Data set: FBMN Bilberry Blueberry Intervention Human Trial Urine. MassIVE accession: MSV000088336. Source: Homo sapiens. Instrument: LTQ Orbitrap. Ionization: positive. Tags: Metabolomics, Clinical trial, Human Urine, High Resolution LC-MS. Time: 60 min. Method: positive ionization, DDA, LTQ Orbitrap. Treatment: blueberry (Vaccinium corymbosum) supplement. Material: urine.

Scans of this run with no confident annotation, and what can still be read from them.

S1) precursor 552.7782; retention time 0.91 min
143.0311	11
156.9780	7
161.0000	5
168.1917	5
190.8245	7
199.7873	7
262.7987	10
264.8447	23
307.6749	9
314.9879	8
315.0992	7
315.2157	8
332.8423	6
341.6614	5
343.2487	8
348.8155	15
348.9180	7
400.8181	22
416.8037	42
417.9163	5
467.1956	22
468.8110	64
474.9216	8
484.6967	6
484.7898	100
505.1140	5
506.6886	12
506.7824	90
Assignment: Likely inorganic or metal-containing ion. Confidence 0.65.

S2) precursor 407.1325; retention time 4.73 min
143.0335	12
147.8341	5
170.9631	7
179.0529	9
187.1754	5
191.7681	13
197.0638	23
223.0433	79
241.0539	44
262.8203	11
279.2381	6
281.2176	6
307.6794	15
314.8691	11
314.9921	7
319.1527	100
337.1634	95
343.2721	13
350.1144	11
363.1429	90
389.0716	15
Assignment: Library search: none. No formula scored well. Neutral losses: CO2 to 363.1429.

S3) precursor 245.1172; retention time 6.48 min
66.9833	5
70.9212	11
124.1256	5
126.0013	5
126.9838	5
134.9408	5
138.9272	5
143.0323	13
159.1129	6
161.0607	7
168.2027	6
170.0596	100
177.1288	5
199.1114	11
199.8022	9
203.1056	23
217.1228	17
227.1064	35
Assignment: Composition C15H17O3+; not identified further. Much of the strong signal is not assigned to this ion.

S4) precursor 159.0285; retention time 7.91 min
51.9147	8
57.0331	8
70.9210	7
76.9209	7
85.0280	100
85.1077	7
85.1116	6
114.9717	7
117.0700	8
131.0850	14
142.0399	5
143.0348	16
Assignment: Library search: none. Ranked ion formulas (unconfirmed): C6H7O5+, score 0.51. If C6H7O5+: main product ions: 85.0280 C4H5O2+, 57.0331 C3H5O+. Neutral losses: C2H2O3 to 85.0280.
